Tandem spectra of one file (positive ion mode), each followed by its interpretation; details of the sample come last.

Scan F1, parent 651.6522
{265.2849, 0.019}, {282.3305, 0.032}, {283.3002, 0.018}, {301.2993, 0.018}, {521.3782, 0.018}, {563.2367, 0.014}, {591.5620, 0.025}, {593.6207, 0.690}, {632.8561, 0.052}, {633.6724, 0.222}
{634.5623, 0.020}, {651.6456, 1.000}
Reads as inorganic or metal-containing ion. This scan alone may not settle the call. (p = 0.78). Retention time: 24.0 min.

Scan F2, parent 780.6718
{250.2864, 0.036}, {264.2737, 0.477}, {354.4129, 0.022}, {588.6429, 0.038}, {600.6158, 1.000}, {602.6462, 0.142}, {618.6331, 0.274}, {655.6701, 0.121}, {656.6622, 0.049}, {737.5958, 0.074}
Tentative composition C47H90NO7+. Retention time: 24.0 min.

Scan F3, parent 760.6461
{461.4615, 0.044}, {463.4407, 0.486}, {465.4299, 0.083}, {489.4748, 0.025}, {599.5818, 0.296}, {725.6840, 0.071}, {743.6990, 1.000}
Tentative composition C47H86NO6+. This scan alone may not settle the call. Some main peaks are unassigned, so the spectrum may be mixed. Retention time: 24.9 min.

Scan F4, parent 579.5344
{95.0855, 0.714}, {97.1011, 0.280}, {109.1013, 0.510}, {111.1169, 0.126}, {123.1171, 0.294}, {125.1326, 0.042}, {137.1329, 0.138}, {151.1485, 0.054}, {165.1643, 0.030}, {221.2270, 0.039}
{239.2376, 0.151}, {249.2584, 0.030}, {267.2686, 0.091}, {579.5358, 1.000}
Tentative composition C37H71O4+. Retention time: 24.3 min.
Assigned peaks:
- 95.0855 C7H11+
- 97.1011 C7H13+
- 109.1013 C8H13+
- 111.1169 C8H15+
- 123.1171 C9H15+
- 125.1326 C9H17+
- 137.1329 C10H17+
- 151.1485 C11H19+
- 165.1643 C12H21+
- 221.2270 C16H29+
- 239.2376 C16H31O+
- 249.2584 C18H33+
- 267.2686 C18H35O+
- 579.5358 C37H71O4+ (precursor)

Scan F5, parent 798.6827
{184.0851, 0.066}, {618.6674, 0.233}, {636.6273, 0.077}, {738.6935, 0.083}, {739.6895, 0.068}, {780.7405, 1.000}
Composition C47H92NO8+; not identified further. This scan alone may not settle the call. Some main peaks are unassigned, so the spectrum may be mixed. Retention time: 24.0 min.

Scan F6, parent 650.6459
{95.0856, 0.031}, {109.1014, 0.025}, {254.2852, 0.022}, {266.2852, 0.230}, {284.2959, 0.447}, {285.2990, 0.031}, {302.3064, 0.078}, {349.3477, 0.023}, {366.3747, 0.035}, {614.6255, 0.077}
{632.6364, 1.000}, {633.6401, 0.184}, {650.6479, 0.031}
Tentatively the lipid Cer 42:1;O2 (C42H83NO3, [M+H]+). (p = 0.67). Retention time: 24.7 min.
Assigned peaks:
- 266.2852 C18H36N+
- 284.2959 C18H38NO+
- 302.3064 C18H40NO2+
- 614.6255 C42H80NO+
- 632.6364 C42H82NO2+
- 650.6479 C42H84NO3+ (precursor)

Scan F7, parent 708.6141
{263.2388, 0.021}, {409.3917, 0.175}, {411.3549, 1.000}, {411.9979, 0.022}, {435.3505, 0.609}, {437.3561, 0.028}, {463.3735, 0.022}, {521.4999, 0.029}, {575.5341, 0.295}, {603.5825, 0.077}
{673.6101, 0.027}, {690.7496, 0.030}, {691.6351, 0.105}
Composition C43H82NO6+; not identified further. Retention time: 24.8 min.

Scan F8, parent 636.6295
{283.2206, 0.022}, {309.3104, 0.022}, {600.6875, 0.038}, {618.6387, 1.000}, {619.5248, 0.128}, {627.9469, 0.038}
Tentative composition C41H82NO3+. This scan alone may not settle the call. Some main peaks are unassigned, so the spectrum may be mixed. Retention time: 24.9 min.

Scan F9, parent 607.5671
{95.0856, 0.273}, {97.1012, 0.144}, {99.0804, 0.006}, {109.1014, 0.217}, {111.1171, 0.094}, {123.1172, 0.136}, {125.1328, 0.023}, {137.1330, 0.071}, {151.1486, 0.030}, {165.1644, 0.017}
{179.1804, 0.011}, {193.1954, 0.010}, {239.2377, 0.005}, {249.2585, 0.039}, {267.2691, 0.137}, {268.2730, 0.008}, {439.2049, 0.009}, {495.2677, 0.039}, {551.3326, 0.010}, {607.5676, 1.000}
Composition C39H75O4+; not identified further. Class: Glycerolipids. (p = 1.00). Retention time: 25.0 min.
Assigned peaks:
- 95.0856 C7H11+
- 97.1012 C7H13+
- 109.1014 C8H13+
- 111.1171 C8H15+
- 123.1172 C9H15+
- 125.1328 C9H17+
- 137.1330 C10H17+
- 151.1486 C11H19+
- 165.1644 C12H21+
- 179.1804 C13H23+
- 249.2585 C18H33+
- 267.2691 C18H35O+
- 607.5676 C39H75O4+ (precursor)

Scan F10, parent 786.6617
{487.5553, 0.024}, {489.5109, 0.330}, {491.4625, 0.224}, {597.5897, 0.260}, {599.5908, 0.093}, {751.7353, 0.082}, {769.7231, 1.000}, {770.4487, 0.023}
Tentative composition C49H88NO6+. This scan alone may not settle the call. Some main peaks are unassigned, so the spectrum may be mixed. Retention time: 25.0 min.

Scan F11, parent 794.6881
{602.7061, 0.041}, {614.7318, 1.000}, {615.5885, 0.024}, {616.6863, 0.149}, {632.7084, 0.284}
Tentative composition C48H92NO7+. This scan alone may not settle the call. Some main peaks are unassigned, so the spectrum may be mixed. Retention time: 24.4 min.

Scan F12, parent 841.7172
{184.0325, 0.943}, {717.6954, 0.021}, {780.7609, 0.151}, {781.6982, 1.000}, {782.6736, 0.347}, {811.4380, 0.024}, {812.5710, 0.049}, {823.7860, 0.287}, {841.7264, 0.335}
Tentative composition C49H98N2O6P+. This scan alone may not settle the call. Retention time: 24.3 min.

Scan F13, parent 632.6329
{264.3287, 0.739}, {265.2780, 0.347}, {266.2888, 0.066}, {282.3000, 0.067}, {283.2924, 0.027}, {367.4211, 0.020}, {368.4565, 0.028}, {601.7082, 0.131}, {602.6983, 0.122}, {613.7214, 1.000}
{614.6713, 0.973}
Reads as inorganic or metal-containing ion. (p = 0.80). Retention time: 24.5 min.

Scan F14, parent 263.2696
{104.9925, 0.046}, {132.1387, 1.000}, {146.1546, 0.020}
Tentative composition C14H35N2O2+. (p = 0.74). Retention time: 24.9 min.
Assigned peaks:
- 132.1387 C7H18NO+

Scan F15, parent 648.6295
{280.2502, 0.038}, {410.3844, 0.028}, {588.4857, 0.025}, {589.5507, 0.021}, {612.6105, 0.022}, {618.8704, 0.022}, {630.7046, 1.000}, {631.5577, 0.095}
Tentative composition C42H82NO3+. Another ion of the same compound would help confirm this. Retention time: 24.6 min.

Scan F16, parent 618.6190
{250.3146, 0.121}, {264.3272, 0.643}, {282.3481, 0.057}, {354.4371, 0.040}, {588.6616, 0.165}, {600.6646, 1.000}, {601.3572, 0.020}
Composition C41H80NO2+; not identified further. This scan alone may not settle the call. Some main peaks are unassigned, so the spectrum may be mixed. Retention time: 24.9 min.

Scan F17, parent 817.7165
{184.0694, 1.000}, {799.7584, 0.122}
Tentative composition C47H98N2O6P+. Retention time: 24.5 min.

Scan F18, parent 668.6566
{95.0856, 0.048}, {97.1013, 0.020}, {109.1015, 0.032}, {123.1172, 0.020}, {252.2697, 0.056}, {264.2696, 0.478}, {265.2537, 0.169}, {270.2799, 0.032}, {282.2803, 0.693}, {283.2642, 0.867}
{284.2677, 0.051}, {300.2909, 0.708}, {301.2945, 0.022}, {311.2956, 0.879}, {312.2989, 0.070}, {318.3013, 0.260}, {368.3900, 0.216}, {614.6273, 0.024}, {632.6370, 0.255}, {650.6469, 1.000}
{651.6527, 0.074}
Probably Cer 42:0;O3, C42H85NO4, as [M+H]+. (p = 0.75). Retention time: 24.8 min.
Assigned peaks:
- 95.0856 C7H11+
- 252.2697 C17H34N+
- 264.2696 C18H34N+
- 265.2537 C18H33O+
- 282.2803 C18H36NO+
- 283.2642 C18H35O2+
- 300.2909 C18H38NO2+
- 311.2956 C20H39O2+
- 318.3013 C18H40NO3+
- 368.3900 C24H50NO+
- 632.6370 C42H82NO2+
- 650.6469 C42H84NO3+

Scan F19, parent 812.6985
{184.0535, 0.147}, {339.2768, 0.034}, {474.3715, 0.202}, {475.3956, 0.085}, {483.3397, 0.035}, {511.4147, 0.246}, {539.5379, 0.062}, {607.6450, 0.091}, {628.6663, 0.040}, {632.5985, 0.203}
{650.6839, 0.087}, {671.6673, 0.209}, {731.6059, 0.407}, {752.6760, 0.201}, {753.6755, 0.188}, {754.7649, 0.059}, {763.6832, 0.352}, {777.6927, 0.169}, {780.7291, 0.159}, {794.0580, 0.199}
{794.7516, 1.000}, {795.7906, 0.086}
Tentative composition C48H94NO8+. Retention time: 24.6 min.

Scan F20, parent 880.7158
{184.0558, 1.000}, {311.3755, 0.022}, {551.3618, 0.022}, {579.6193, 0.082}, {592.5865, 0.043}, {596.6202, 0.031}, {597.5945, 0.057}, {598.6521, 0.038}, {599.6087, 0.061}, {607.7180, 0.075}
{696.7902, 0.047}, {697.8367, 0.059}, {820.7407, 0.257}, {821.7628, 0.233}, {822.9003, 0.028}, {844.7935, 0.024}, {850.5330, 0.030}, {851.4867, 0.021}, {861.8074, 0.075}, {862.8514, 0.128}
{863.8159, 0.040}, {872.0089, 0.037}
Tentative composition C52H99NO7P+. This scan alone may not settle the call. Retention time: 24.3 min.

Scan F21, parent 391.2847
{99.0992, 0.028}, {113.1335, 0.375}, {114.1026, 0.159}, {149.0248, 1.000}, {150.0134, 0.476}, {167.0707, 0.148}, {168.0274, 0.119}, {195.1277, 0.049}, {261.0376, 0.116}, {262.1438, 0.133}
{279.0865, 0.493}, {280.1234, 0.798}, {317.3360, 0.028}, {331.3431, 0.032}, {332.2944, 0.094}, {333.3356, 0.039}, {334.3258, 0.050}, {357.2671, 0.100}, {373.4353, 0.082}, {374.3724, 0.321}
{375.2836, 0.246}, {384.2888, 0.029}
C24H39O4+; most likely C24H38O4 as [M+H]+. No structure assigned. Some main peaks are unassigned, so the spectrum may be mixed. Retention time: 24.6 min.

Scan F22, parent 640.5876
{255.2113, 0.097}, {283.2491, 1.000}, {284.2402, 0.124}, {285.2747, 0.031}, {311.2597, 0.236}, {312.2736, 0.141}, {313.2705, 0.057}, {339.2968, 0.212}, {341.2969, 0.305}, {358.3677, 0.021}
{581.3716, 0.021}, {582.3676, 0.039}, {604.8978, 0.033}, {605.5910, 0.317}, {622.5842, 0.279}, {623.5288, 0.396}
Tentative composition C39H78NO5+. This scan alone may not settle the call. Retention time: 24.3 min.

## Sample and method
Species: Homo sapiens
Acquired on: LTQ Velos ETD
Clinical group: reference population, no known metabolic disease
Method: LC-MS/MS lipidomics positive mode
Material: blood plasma
Title: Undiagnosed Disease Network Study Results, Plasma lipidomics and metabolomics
